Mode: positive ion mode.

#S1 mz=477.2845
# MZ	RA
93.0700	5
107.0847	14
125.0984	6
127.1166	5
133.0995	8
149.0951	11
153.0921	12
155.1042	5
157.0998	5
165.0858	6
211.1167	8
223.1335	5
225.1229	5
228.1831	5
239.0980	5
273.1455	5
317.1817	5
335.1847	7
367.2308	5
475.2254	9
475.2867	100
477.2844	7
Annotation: Tentative composition C27H41O7+. Some main peaks are unassigned, so the spectrum may be mixed. Retention time: 295 s.

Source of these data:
Source: Homo sapiens
MS platform: maXis
Run details: time: lab visit; treatment: immunosuppressant therapy after organ transplant; side: Right; method: reverse phase C18, ESI positive, maXis Impact HD; clinical group: transplant recipients, chronic illness; extract: methanol 100%; material: hand skin swab
Study: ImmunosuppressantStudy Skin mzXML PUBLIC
